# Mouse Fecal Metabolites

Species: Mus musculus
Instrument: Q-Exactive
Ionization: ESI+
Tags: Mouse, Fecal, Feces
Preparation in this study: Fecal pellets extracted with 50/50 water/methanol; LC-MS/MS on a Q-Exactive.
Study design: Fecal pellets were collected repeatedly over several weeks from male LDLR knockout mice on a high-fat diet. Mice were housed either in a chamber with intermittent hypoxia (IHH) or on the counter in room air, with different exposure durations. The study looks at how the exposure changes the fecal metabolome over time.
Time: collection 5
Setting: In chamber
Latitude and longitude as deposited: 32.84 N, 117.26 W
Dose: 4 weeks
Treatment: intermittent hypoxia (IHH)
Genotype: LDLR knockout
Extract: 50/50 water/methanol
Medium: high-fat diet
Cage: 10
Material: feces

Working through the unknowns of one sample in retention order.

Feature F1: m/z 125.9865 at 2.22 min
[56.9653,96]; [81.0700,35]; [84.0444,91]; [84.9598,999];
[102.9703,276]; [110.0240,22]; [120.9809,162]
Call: Likely calcium adduct ion: CaC3H4NO2+.

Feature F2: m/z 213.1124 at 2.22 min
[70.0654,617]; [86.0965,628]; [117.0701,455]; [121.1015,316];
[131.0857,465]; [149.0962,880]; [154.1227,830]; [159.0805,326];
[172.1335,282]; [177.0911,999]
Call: Precursor loses 2 H2O to 177.0911, 3 H2O to 159.0805, CH2O2 + H2O to 149.0962. By mass alone: 121.1015 C9H13+, 70.0654 C4H8N+. Possible markers: 70.0654 (proline immonium).

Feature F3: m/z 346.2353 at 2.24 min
[70.0654,143] C4H8N+; [72.0811,80] C4H10N+; [74.0603,91] C3H8NO+; [86.0965,438] C5H12N+;
[101.0710,145] C4H9N2O+; [120.0809,133] C8H10N+; [143.1178,73] C7H15N2O+; [187.1443,999] C9H19N2O2+;
[188.1480,100]; [215.1391,208] C10H19N2O3+
Call: [M+H]+ of C16H31N3O5; a weak lead is Thr-Leu-Ile, CCC(C)C(NC(=O)C(CC(C)C)NC(=O)C(N)C(C)O)C(=O)O or something close to it. Likely class: Polypeptides.
Chance of each structure for C16H31N3O5 [M+H]+: 0.13 Thr-Ile-Ile, CCC(C)C(NC(=O)C(NC(=O)C(N)C(C)O)C(C)CC)C(=O)O; 0.07 Thr-Ile-Leu, CCC(C)C(NC(=O)C(N)C(C)O)C(=O)NC(CC(C)C)C(=O)O; 0.05 Thr-Leu-Ile, CCC(C)C(NC(=O)C(CC(C)C)NC(=O)C(N)C(C)O)C(=O)O; 0.75 not listed

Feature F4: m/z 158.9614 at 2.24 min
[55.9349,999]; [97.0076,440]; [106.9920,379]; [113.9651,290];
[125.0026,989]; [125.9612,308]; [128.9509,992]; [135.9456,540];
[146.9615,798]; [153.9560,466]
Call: Likely inorganic or metal-containing ion.

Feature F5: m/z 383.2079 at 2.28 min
[70.0654,999] C4H8N+; [72.0810,571] C4H10N+; [84.0808,221] C5H10N+; [86.0964,717] C5H12N+;
[110.0713,264] C5H8N3+; [120.0809,368] C8H10N+; [129.1023,182] C6H13N2O+; [136.0759,442] C8H10NO+;
[215.1392,571] C10H19N2O3+; [383.2060,299] C21H27N4O3+ precursor
Call: Tentative composition C21H27N4O3+. This ion alone may not settle the call.

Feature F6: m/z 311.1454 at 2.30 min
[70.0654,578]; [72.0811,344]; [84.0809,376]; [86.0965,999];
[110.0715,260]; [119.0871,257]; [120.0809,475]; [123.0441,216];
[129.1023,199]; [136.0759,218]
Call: By mass alone: 86.0965 C5H12N+, 84.0809 C5H10N+, 72.0811 C4H10N+, 70.0654 C4H8N+. Possible markers: 86.0965 (leucine or isoleucine immonium), 84.0809 (lysine or pipecolate immonium), 70.0654 (proline immonium).

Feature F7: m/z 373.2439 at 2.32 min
[70.0654,94] C4H8N+; [84.0445,56] C4H6NO+; [86.0965,999] C5H12N+; [131.1181,53] C6H15N2O+;
[132.1021,236] C6H14NO2+; [197.1289,178] C10H17N2O2+; [215.1391,219] C10H19N2O3+; [225.1234,52] C11H17N2O3+;
[242.1497,104] C11H20N3O3+; [243.1334,176] C11H19N2O4+
Call: [M+H]+ of C17H32N4O5; a weak lead is Gln-Leu-Ile, CCC(C)C(NC(=O)C(CC(C)C)NC(=O)C(N)CCC(N)=O)C(=O)O or something close to it. Likely class: Carboxylic acids and derivatives.

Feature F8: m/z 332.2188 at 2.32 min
[60.0448,76] C2H6NO+; [70.0654,100] C4H8N+; [86.0965,784] C5H12N+; [87.0554,91] C3H7N2O+;
[132.1021,92] C6H14NO2+; [173.1286,999] C8H17N2O2+; [174.1322,97]; [201.1237,296] C9H17N2O3+;
[219.1338,120] C9H19N2O4+; [269.1892,83]
Call: [M+H]+ of C15H29N3O5; a weak lead is Leu-Ser-Ile, CCC(C)C(NC(=O)C(CO)NC(=O)C(N)CC(C)C)C(=O)O or something close to it.
Chance of each structure for C15H29N3O5 [M+H]+: 0.11 Ile-Ser-Ile, CCC(C)C(N)C(=O)NC(CO)C(=O)NC(C(=O)O)C(C)CC; 0.06 Leu-Ser-Leu, CC(C)CC(N)C(=O)NC(CO)C(=O)NC(CC(C)C)C(=O)O; 0.04 Ile-Ser-Leu, CCC(C)C(N)C(=O)NC(CO)C(=O)NC(CC(C)C)C(=O)O; 0.04 Leu-Ser-Ile, CCC(C)C(NC(=O)C(CO)NC(=O)C(N)CC(C)C)C(=O)O; 0.75 not listed

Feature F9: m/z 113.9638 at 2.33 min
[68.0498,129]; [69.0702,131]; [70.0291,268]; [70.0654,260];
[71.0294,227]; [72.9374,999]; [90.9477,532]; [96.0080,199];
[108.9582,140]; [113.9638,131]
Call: Likely iron adduct ion: FeC2H4NO+.

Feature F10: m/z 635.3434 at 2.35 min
[70.0654,999] C4H8N+; [72.0810,92] C4H10N+; [86.0965,405] C5H12N+; [120.0824,85];
[126.0552,66] C6H8NO2+; [211.1445,57] C11H19N2O2+; [217.1184,392]; [296.1607,65] C14H22N3O4+;
[314.1702,698] C14H24N3O5+; [315.1731,117]
Call: Likely formula C30H46N6O9 ([M+H]+, ion C30H47N6O9+).
Chance of each structure for C30H46N6O9 [M+H]+: 0.12 CC(C)CC(NC(=O)C1CCCN1C(=O)C1CCC(=O)N1)C(=O)N1CCCC1C(=O)N1CCCC1C(=O)NC(C(=O)O)C(C)O (in silico); 0.88 not listed

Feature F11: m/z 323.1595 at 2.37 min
[86.0965,48] C5H12N+; [124.0759,221] C7H10NO+; [136.0759,90] C8H10NO+; [164.0705,999] C9H10NO2+;
[165.0741,94]; [182.0814,843] C9H12NO3+; [183.0848,85]
Call: Tentative composition C16H23N2O5+.

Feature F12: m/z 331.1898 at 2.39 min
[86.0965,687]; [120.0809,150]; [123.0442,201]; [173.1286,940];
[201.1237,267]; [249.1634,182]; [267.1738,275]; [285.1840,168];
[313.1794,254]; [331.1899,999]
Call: Precursor loses H2O to 313.1794, CH2O2 to 285.1840, CH2O2 + H2O to 267.1738. By mass alone: 120.0809 C8H10N+, 86.0965 C5H12N+. Possible markers: 120.0809 (phenylalanine immonium), 86.0965 (leucine or isoleucine immonium).

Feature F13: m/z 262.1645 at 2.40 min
[70.0655,605]; [84.0808,506]; [86.0966,772]; [116.0706,557];
[120.0809,812]; [121.1012,799] C9H13+; [126.0222,534]; [163.1140,492];
[210.0760,359]; [245.1418,999]
Call: Composition C12H24NO5+; not identified further.

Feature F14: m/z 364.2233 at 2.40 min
[70.0654,161] C4H8N+; [72.0810,999] C4H10N+; [86.0965,339] C5H12N+; [120.0809,187] C8H10N+;
[122.0271,98]; [166.0863,125] C9H12NO2+; [171.1492,639] C9H19N2O+; [199.1445,277] C10H19N2O2+;
[241.1585,140] C17H21O+; [253.1524,95]
Call: [M+H]+ of C19H29N3O4; a weak lead is Val-Val-Phe, CC(C)C(N)C(=O)NC(C(=O)NC(Cc1ccccc1)C(=O)O)C(C)C or something close to it. Likely class: Polypeptides.
Chance of each structure for C19H29N3O4 [M+H]+: 0.69 Val-Val-Phe, CC(C)C(N)C(=O)NC(C(=O)NC(Cc1ccccc1)C(=O)O)C(C)C; 0.31 not listed

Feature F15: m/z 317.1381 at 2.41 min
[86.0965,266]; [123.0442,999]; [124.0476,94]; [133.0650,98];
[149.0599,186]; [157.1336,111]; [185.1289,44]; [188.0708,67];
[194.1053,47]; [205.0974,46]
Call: By mass alone: 86.0965 C5H12N+. Possible markers: 86.0965 (leucine or isoleucine immonium). Ranked ion formulas (unconfirmed): C12H22N4O4P+, score 0.22.

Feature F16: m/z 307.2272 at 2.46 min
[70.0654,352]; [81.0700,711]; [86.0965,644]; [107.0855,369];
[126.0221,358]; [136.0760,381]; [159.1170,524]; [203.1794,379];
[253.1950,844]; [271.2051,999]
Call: Precursor loses 2 H2O to 271.2051, 3 H2O to 253.1950. By mass alone: 159.1170 C12H15+, 107.0855 C8H11+, 86.0965 C5H12N+, 81.0700 C6H9+, 70.0654 C4H8N+. Possible markers: 86.0965 (leucine or isoleucine immonium), 70.0654 (proline immonium).

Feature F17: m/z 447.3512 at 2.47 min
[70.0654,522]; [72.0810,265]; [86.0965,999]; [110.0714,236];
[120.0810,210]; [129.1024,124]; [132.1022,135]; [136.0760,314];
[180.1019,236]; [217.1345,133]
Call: By mass alone: 120.0810 C8H10N+, 86.0965 C5H12N+, 72.0810 C4H10N+, 70.0654 C4H8N+. Possible markers: 120.0810 (phenylalanine immonium), 86.0965 (leucine or isoleucine immonium), 70.0654 (proline immonium).

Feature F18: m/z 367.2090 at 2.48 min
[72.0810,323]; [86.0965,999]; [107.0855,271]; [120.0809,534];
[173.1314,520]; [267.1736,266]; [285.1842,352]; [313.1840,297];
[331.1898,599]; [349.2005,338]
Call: Precursor loses H2O to 349.2005, 2 H2O to 331.1898. By mass alone: 120.0809 C8H10N+, 107.0855 C8H11+, 86.0965 C5H12N+, 72.0810 C4H10N+. Possible markers: 120.0809 (phenylalanine immonium), 86.0965 (leucine or isoleucine immonium).

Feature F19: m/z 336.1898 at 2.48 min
[70.0654,260] C4H8N+; [72.0810,142] C4H10N+; [75.0555,137] C2H7N2O+; [86.0965,999] C5H12N+;
[120.0809,610] C8H10N+; [143.1181,938] C7H15N2O+; [166.0863,362] C9H12NO2+; [171.1130,242] C8H15N2O2+;
[177.1027,141] C10H13N2O+; [223.1082,85] C11H15N2O3+
Call: [M+H]+ of C17H25N3O4; a weak lead is Gly-Leu-Phe, CC(C)CC(NC(=O)CN)C(=O)NC(Cc1ccccc1)C(=O)O or something close to it.
Chance of each structure for C17H25N3O4 [M+H]+: 0.29 Gly-Leu-Phe, CC(C)CC(NC(=O)CN)C(=O)NC(Cc1ccccc1)C(=O)O; 0.05 Gly-Phe-Leu, CC(C)CC(NC(=O)C(Cc1ccccc1)NC(=O)CN)C(=O)O; 0.05 Gly-Phe-Ile, CCC(C)C(NC(=O)C(Cc1ccccc1)NC(=O)CN)C(=O)O; 0.05 Gly-Ile-Phe, CCC(C)C(NC(=O)CN)C(=O)NC(Cc1ccccc1)C(=O)O; 0.56 not listed

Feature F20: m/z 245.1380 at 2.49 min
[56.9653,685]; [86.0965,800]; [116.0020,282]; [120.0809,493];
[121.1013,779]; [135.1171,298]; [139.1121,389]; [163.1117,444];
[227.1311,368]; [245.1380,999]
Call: By mass alone: 135.1171 C10H15+, 121.1013 C9H13+, 120.0809 C8H10N+, 86.0965 C5H12N+. Possible markers: 120.0809 (phenylalanine immonium), 86.0965 (leucine or isoleucine immonium).

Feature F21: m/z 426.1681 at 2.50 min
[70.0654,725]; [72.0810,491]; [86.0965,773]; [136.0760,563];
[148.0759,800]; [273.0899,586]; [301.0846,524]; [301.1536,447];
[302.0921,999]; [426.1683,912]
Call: By mass alone: 86.0965 C5H12N+, 72.0810 C4H10N+, 70.0654 C4H8N+. Possible markers: 86.0965 (leucine or isoleucine immonium), 70.0654 (proline immonium). Ranked ion formulas (unconfirmed): C19H28N3O6S+, score 0.10.

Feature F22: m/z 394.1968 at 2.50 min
[70.0654,195] C4H8N+; [72.0810,157] C4H10N+; [86.0965,999] C5H12N+; [120.0809,384] C8H10N+;
[126.0221,71]; [166.0863,250] C9H12NO2+; [183.1131,157] C9H15N2O2+; [201.1237,238] C9H17N2O3+;
[229.1183,228] C10H17N2O4+; [281.1126,111] C13H17N2O5+
Call: Likely formula C19H27N3O6 ([M+H]+, ion C19H28N3O6+).
Chance of each structure for C19H27N3O6 [M+H]+: 0.30 Ile-Asp-Phe, CCC(C)C(N)C(=O)NC(CC(=O)O)C(=O)NC(Cc1ccccc1)C(=O)O; 0.12 Leu-Asp-Phe, CC(C)CC(N)C(=O)NC(CC(=O)O)C(=O)NC(Cc1ccccc1)C(=O)O; 0.58 not listed

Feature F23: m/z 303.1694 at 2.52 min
[86.0965,93] C5H12N+; [107.0856,64] C8H11+; [124.0759,238] C7H10NO+; [126.0222,117];
[136.0760,58] C8H10NO+; [151.1118,100] C10H15O+; [164.0705,171] C9H10NO2+; [179.1068,144] C11H15O2+;
[180.1020,999] C10H14NO2+; [181.1055,129]
Call: Likely formula C17H22N2O3 ([M+H]+, ion C17H23N2O3+). This scan alone may not settle the call.

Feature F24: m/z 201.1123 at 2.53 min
[67.0546,431] C5H7+; [83.0857,59] C6H11+; [95.0856,61] C7H11+; [109.1013,999] C8H13+ (C2H4O4 lost);
[110.1058,94]; [119.0856,81] C9H11+ (CH6O4 lost); [137.0962,70] C9H13O+ (CH2O2 + H2O lost); [155.1068,229] C9H15O2+ (CH2O2 lost);
[173.1174,617] C9H17O3+ (CO lost); [174.1207,86]
Call: Tentatively Camphoric acid, CC1(C(=O)O)CCC(C(=O)O)C1(C)C (C10H16O4, [M+H]+).
Chance of each structure for C10H16O4 [M+H]+: 0.62 Camphoric acid, CC1(C(=O)O)CCC(C(=O)O)C1(C)C; 0.38 not listed

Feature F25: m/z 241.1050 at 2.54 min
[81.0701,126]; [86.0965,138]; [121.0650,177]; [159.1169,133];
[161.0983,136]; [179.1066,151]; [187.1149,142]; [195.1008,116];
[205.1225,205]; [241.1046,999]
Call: Precursor loses CH2O2 to 195.1008. By mass alone: 86.0965 C5H12N+, 81.0701 C6H9+. Possible markers: 86.0965 (leucine or isoleucine immonium).

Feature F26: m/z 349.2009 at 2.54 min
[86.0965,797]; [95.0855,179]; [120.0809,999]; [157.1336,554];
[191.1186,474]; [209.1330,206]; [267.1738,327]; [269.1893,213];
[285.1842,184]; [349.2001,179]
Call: Precursor loses CH2O2 + H2O to 285.1842. By mass alone: 120.0809 C8H10N+, 95.0855 C7H11+, 86.0965 C5H12N+. Possible markers: 120.0809 (phenylalanine immonium), 86.0965 (leucine or isoleucine immonium).

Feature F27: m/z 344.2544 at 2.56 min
[70.0654,90] C4H8N+; [72.0810,537] C4H10N+; [86.0965,999] C5H12N+; [87.0997,59];
[126.0222,62]; [148.0042,54]; [185.1650,751] C10H21N2O+; [186.1683,101];
[213.1598,319] C11H21N2O2+; [281.1525,84]
Call: [M+H]+ of C17H33N3O4; a weak lead is Val-Leu-Ile, CCC(C)C(NC(=O)C(CC(C)C)NC(=O)C(N)C(C)C)C(=O)O or something close to it. Likely class: Polypeptides.
Chance of each structure for C17H33N3O4 [M+H]+: 0.06 Val-Ile-Ile, CCC(C)C(NC(=O)C(NC(=O)C(N)C(C)C)C(C)CC)C(=O)O; 0.04 Val-Ile-Leu, CCC(C)C(NC(=O)C(N)C(C)C)C(=O)NC(CC(C)C)C(=O)O; 0.03 Val-Leu-Ile, CCC(C)C(NC(=O)C(CC(C)C)NC(=O)C(N)C(C)C)C(=O)O; 0.87 not listed

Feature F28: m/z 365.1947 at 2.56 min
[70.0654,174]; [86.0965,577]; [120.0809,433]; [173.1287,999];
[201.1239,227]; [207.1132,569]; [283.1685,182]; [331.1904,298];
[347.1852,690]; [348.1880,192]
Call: Precursor loses H2O to 347.1852. By mass alone: 120.0809 C8H10N+, 86.0965 C5H12N+, 70.0654 C4H8N+. Possible markers: 120.0809 (phenylalanine immonium), 86.0965 (leucine or isoleucine immonium), 70.0654 (proline immonium).

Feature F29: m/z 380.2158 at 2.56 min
[70.0654,205] C4H8N+; [72.0810,158] C4H10N+; [86.0965,567] C5H12N+; [101.0710,183] C4H9N2O+;
[120.0809,301] C8H10N+; [126.0220,162]; [187.1443,999] C9H19N2O2+; [215.1392,216] C10H19N2O3+;
[221.1290,244] C12H17N2O2+; [283.1687,226] C17H21N3O+•
Call: Tentative composition C19H30N3O5+.
Chance of each structure for C19H29N3O5 [M+H]+: 0.21 Thr-Ile-Phe, CCC(C)C(NC(=O)C(N)C(C)O)C(=O)NC(Cc1ccccc1)C(=O)O; 0.14 Thr-Leu-Phe, CC(C)CC(NC(=O)C(N)C(C)O)C(=O)NC(Cc1ccccc1)C(=O)O; 0.04 Ile-Thr-Phe, CCC(C)C(N)C(=O)NC(C(=O)NC(Cc1ccccc1)C(=O)O)C(C)O; 0.03 Leu-Thr-Phe, CC(C)CC(N)C(=O)NC(C(=O)NC(Cc1ccccc1)C(=O)O)C(C)O; 0.58 not listed

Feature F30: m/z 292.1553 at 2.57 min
[81.0700,192] C6H9+; [86.0965,273] C5H12N+; [95.0856,210] C7H11+; [109.1013,191] C8H13+;
[121.1012,211] C9H13+; [126.0221,999] C2H8NO3S+; [166.0862,549]; [229.1584,222];
[239.1274,186]; [292.1573,270] C13H26NO4S+ precursor
Call: Tentatively the lipid FA 11:1 amide of taurine (C13H25NO4S, [M+H]+). This scan alone may not settle the call.
